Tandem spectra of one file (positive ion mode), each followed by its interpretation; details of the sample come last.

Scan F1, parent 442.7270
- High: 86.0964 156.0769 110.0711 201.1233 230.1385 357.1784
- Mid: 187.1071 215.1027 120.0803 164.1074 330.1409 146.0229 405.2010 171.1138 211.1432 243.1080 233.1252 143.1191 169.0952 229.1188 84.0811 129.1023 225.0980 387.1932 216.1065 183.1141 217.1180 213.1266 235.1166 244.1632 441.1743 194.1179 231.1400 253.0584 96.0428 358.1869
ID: By mass alone: 143.1191 C7H15N2O+, 86.0964 C5H12N+, 84.0811 C5H10N+. Possible markers: 86.0964 (leucine or isoleucine immonium). Eluted at 291 s.

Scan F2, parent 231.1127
- High: 217.0972 [C12H13N2O2+ loss of CH2] 189.0659 [C10H9N2O2+ loss of C3H6] 136.0393 [C7H6NO2+ loss of C6H9N] 82.0651 [C5H8N+ loss of C8H7NO2]
- Mid: 120.0445 [C7H6NO+ loss of C6H9NO] 148.0393 [C8H6NO2+ loss of C5H9N] 83.0729 108.0443 [C6H6NO+ loss of C7H9NO] 80.0499 [C5H6N+ loss of C8H9NO2] 146.0603 [C9H8NO+ loss of C4H7NO] 110.0602 [C6H8NO+ loss of C7H7NO] 138.0548 [C7H8NO2+ loss of C6H7N] 122.0601 [C7H8NO+ loss of C6H7NO] 109.0522 158.0965 [C11H12N+ loss of C2H3NO2] 84.0806 [C5H10N+ loss of C8H5NO2] 133.0525 161.1073 [C10H13N2+ loss of C3H2O2] 174.0913 [C11H12NO+ loss of C2H3NO] 93.0336 [C6H5O+ loss of C7H10N2O] 143.0729 100.0757 [C5H10NO+ loss of C8H5NO] 162.0549 [C9H8NO2+ loss of C4H7N] 92.0493 [C6H6N+ loss of C7H9NO2]
- Low: 98.0603 [C5H8NO+ loss of C8H7NO] 188.0705 [C11H10NO2+ loss of C2H5N] 144.0800 191.1178 160.0756 [C10H10NO+ loss of C3H5NO]
ID: C13H15N2O2+; most likely C13H14N2O2 as [M+H]+. No structure assigned. Estimated probability 0.73. Eluted at 164 s.

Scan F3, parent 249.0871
- High: 163.0500 [C8H7N2O2+ loss of C4H6O2]
- Mid: 136.0389 [C7H6NO2+ loss of C5H7NO2] 164.0534 120.0443 [C7H6NO+ loss of C5H7NO3] 87.0436 [C4H7O2+ loss of C8H6N2O2] 95.0245 [C4H3N2O+ loss of C8H10O3] 86.0958 146.0241 249.0854 [C12H13N2O4+ (precursor)] 84.0806 80.0490 [C5H6N+ loss of C7H7NO4] 108.0446 [C6H6NO+ loss of C6H7NO3]
ID: C12H13N2O4+; most likely C12H12N2O4 as [M+H]+. No structure assigned. Estimated probability 0.89. Eluted at 258 s.
Chance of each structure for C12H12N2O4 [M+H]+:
  0.31 4-(8-hydroxy-4-oxoquinazolin-3(4H)-yl)butanoic acid, O=C(O)CCCn1cnc2c(O)cccc2c1=O
  0.05 2-(2,4-dioxo-1H-quinazolin-3-yl)butanoic acid, CCC(C(=O)O)n1c(=O)[nH]c2ccccc2c1=O
  0.04 O=C(O)CCCn1cnc2cc(O)ccc2c1=O (in silico)
  0.60 none of these

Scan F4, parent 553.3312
- High: 244.1290 [C10H18N3O4+]
- Mid: 211.1434 [C11H19N2O2+] 553.3337 [C26H45N6O7+ (precursor)] 147.0767 [C5H11N2O3+] 183.1487 [C10H19N2O+] 245.1309 227.1017 86.0966 [C5H12N+]
ID: Tentatively CC(C)CC(N)C(=O)N1CCCC1C(=O)NC(C(=O)N1CCCC1C(=O)NC(CCC(N)=O)C(=O)O)C(C)C or a related isomer (C26H44N6O7, [M+H]+). Estimated probability 0.54. Eluted at 292 s.
Chance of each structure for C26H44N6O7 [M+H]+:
  0.54 CC(C)CC(N)C(=O)N1CCCC1C(=O)NC(C(=O)N1CCCC1C(=O)NC(CCC(N)=O)C(=O)O)C(C)C
  0.07 CCC(C)C(N)C(=O)N1CCCC1C(=O)NC(C(=O)N1CCCC1C(=O)NC(CCC(N)=O)C(=O)O)C(C)C (in silico)
  0.39 none of these

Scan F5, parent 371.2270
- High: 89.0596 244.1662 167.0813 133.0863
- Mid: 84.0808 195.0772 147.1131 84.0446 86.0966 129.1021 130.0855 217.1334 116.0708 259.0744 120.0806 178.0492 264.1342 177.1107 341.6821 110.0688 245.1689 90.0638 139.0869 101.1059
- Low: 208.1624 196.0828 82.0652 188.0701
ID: By mass alone: 116.0708 C5H10NO2+, 101.1059 C5H13N2+, 89.0596 C4H9O2+, 86.0966 C5H12N+, 84.0808 C5H10N+, 84.0446 C4H6NO+. Possible markers: 89.0596 (polyethylene glycol unit), 86.0966 (leucine or isoleucine immonium), 84.0808 (lysine or pipecolate immonium). Eluted at 287 s.

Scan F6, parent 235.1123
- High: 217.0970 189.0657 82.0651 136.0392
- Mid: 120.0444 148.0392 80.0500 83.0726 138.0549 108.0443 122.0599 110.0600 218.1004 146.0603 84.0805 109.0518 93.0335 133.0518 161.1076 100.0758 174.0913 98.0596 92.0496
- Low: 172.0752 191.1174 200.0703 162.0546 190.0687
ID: By mass alone: 84.0805 C5H10N+. Eluted at 168 s.

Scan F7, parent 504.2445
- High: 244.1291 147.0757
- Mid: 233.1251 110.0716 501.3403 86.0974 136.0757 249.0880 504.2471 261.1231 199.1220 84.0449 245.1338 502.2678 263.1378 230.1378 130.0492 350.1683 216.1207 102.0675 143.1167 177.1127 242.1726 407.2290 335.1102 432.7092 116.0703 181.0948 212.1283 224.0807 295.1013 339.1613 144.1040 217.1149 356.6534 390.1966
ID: By mass alone: 116.0703 C5H10NO2+, 86.0974 C5H12N+, 84.0449 C4H6NO+. Possible markers: 86.0974 (leucine or isoleucine immonium). Eluted at 262 s.

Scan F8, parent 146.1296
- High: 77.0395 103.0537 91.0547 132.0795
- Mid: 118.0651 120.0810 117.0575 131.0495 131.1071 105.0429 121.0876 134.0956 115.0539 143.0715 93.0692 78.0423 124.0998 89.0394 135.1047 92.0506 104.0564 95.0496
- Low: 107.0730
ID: Unknown. Eluted at 244 s.

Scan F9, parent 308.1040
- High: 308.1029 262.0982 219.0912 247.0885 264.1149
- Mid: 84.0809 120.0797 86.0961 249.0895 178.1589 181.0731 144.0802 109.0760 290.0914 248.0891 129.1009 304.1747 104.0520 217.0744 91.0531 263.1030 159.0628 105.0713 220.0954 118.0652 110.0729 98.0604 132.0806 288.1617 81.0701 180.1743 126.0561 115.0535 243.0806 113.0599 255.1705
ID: Precursor loses CO2 to 264.1149, CH2O2 to 262.0982. Formula candidates: C15H19NO4P+ (score 0.69, explains 80%); C17H14N3O3+ (score 0.28, explains 83%). The first would be C15H18NO4P as [M+H]+. If C15H19NO4P+: assigned ions: 290.0914 C15H17NO3P+, 132.0806 C9H10N+, 120.0797 C8H10N+, 118.0652 C8H8N+, 115.0535 C9H7+, 105.0713 C8H9+, 98.0604 C5H8NO+, 91.0531 C7H7+, 86.0961 C5H12N+, 84.0809 C5H10N+, 81.0701 C6H9+. Eluted at 290 s.

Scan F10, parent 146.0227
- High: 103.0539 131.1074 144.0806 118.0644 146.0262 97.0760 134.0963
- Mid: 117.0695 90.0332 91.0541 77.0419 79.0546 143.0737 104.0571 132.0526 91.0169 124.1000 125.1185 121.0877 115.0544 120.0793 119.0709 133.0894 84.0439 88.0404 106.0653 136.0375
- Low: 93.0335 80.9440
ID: No confident match or formula. Eluted at 285 s.

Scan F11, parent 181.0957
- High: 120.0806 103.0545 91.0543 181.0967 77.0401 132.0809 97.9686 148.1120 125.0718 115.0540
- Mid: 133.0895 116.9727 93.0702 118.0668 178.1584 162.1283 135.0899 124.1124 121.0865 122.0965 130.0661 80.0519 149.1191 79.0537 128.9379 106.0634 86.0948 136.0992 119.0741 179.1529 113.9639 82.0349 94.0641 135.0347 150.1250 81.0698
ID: Ion formula probably C9H13N2O2+. Eluted at 173 s.

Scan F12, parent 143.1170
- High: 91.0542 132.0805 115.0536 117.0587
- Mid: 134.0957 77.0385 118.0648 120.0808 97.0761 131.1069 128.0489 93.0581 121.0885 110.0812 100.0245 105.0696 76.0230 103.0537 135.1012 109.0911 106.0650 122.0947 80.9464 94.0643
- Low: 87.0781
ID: Precursor loses C2H6O to 97.0761. By mass alone: 97.0761 C5H9N2+. Eluted at 263 s.

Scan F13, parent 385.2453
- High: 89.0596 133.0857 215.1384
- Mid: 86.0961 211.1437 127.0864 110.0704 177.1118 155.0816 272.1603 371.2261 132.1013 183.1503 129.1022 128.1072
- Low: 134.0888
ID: By mass alone: 89.0596 C4H9O2+, 86.0961 C5H12N+. Possible markers: 89.0596 (polyethylene glycol unit), 86.0961 (leucine or isoleucine immonium). Eluted at 264 s.

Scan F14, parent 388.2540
- High: 89.0597 [C4H9O2+] 133.0857
- Mid: 86.0966 177.1121 110.0710 215.1381 371.2266 [C16H35O9+ loss of NH3] 127.0871 90.0631
- Low: 87.0442 [C4H7O2+] 199.1058 101.0697 155.0817 84.0442
ID: [M+NH4]+ of C16H34O9, probably Octaethylene glycol, OCCOCCOCCOCCOCCOCCOCCOCCO. Likely class: Organooxygen compounds. This scan alone may not settle the call. Estimated probability 0.85. Eluted at 270 s.
Chance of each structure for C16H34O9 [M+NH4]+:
  0.85 Octaethylene glycol, OCCOCCOCCOCCOCCOCCOCCOCCO
  0.15 none of these

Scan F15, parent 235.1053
- High: 217.0971 [C12H13N2O2+ loss of H2O] 235.1075 [C12H15N2O3+ (precursor)] 189.0660 [C10H9N2O2+ loss of C2H6O] 136.0393 [C7H6NO2+ loss of C5H9NO] 82.0652 [C5H8N+ loss of C7H7NO3]
- Mid: 120.0444 [C7H6NO+ loss of C5H9NO2] 83.0728 80.0500 [C5H6N+ loss of C7H9NO3] 148.0395 [C8H6NO2+ loss of C4H9NO] 108.0443 [C6H6NO+ loss of C6H9NO2] 138.0548 [C7H8NO2+ loss of C5H7NO] 122.0599 [C7H8NO+ loss of C5H7NO2] 110.0600 [C6H8NO+ loss of C6H7NO2] 84.0807 [C5H10N+ loss of C7H5NO3] 146.0600 [C9H8NO+ loss of C3H7NO2] 218.1000 109.0521 100.0754 [C5H10NO+ loss of C7H5NO2] 133.0525 93.0336 [C6H5O+ loss of C6H10N2O2] 161.1076 [C10H13N2+ loss of C2H2O3] 174.0909 [C11H12NO+ loss of CH3NO2] 98.0600 [C5H8NO+ loss of C7H7NO2]
- Low: 92.0496 [C6H6N+ loss of C6H9NO3] 191.1183 [C11H15N2O+ loss of CO2] 188.0703 [C11H10NO2+ loss of CH5NO] 162.0546 [C9H8NO2+ loss of C3H7NO] 95.0495 [C6H7O+ loss of C6H8N2O2]
ID: C12H15N2O3+; most likely C12H14N2O3 as [M+H]+. No structure assigned. Estimated probability 0.76. Eluted at 169 s.

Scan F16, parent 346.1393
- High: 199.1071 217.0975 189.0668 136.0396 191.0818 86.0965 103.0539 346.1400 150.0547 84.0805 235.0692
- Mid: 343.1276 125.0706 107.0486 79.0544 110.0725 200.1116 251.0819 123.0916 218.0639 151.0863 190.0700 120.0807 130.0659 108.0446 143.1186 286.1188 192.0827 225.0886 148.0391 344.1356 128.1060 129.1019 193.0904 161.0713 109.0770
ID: Precursor loses C2H4O2 to 286.1188, C5H7NO3 to 217.0975. By mass alone: 109.0770 C6H9N2+, 86.0965 C5H12N+, 84.0805 C5H10N+, 79.0544 C6H7+. Possible markers: 86.0965 (leucine or isoleucine immonium), 84.0805 (lysine or pipecolate immonium). Formula candidates: C17H20N3O5+ (score 0.43, explains 89%). Eluted at 259 s.

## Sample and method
Organism or sample type: Xenorhabdus eapokensis
Instrument: impact
Extract: n-butanol extract of XAD-16 resin
Material: bacterial culture extract
Method: UPLC-ESI-qTOF Impact II, positive mode
Project: Xenorhabdus eapokensis
Tags: Xenorhabdus, extract screen
MassIVE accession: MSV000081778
